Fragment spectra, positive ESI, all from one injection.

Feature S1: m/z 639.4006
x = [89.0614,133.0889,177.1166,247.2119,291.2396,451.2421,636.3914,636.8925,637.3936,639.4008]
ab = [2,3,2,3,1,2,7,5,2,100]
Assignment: Tentative composition C33H60NaO10+. This ion alone may not settle the call. It comes off at 418 s.

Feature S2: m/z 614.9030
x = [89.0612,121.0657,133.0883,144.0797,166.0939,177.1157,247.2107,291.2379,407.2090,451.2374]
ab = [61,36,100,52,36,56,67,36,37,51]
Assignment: Fragments with one fitting formula: 89.0612 C4H9O2+. It comes off at 420 s.

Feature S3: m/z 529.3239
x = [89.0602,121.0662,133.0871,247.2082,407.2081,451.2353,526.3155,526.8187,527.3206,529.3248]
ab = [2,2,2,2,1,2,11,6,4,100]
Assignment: Tentative composition C26H51NaO7P+. This ion alone may not settle the call. It comes off at 421 s.

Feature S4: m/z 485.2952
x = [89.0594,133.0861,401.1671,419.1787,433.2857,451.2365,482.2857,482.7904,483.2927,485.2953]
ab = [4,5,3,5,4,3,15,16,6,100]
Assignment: Fragments with one fitting formula: 89.0594 C4H9O2+. It comes off at 423 s.

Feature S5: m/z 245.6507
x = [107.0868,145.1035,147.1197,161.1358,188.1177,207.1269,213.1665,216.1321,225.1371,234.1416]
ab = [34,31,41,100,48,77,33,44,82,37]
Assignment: Unknown. It comes off at 424 s.

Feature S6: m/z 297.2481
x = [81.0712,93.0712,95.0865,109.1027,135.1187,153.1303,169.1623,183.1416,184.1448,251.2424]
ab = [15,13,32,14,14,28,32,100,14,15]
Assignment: Neutral losses: CH2O2 to 251.2424. Fragments with one fitting formula: 95.0865 C7H11+, 93.0712 C7H9+, 81.0712 C6H9+. It comes off at 425 s.

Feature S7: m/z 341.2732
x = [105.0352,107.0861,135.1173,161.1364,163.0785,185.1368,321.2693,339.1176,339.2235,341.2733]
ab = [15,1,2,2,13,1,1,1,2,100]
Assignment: Fragments with one fitting formula: 135.1173 C10H15+, 107.0861 C8H11+. It comes off at 425 s.

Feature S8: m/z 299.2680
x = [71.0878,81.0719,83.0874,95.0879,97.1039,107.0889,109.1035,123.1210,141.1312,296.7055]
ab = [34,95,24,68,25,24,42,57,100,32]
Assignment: Unassigned. It comes off at 439 s.

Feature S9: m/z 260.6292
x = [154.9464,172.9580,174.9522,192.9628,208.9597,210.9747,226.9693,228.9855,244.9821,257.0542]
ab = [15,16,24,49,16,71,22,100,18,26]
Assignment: Reads as inorganic or metal-containing ion. Estimated probability 0.80. It comes off at 448 s.

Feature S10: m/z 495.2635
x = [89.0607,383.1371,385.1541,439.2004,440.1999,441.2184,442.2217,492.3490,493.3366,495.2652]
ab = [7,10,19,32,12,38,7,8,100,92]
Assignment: Tentative composition C30H40O4P+. This scan alone may not settle the call. It comes off at 483 s.

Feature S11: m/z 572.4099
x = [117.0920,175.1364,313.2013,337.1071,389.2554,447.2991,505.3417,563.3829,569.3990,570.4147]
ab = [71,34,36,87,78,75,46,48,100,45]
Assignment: Tentative composition C31H58NO8+. The call may need more than this one scan. It comes off at 488 s.

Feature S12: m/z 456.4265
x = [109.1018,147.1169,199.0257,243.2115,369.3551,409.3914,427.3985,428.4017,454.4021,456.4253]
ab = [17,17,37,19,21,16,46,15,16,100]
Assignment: Fragments with one fitting formula: 109.1018 C8H13+. It comes off at 492 s.

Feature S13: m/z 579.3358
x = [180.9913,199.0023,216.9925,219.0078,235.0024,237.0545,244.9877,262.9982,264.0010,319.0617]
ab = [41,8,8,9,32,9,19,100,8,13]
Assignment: Tentative composition C28H52O10P+. This ion alone may not settle the call. It comes off at 493 s.

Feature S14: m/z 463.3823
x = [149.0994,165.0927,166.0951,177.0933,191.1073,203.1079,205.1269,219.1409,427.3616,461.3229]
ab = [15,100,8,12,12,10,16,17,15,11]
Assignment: Tentative composition C29H51O4+. This scan alone may not settle the call. Some main peaks are unassigned, so the spectrum may be mixed. It comes off at 498 s.

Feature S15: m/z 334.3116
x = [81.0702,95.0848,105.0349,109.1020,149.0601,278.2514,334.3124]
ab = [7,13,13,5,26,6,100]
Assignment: Tentative composition C22H40NO+. This scan alone may not settle the call. Estimated probability 0.84. It comes off at 513 s.

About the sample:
Organism: Homo sapiens
Instrument: impact
Method: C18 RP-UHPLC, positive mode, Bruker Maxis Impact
Material: Stool
Title: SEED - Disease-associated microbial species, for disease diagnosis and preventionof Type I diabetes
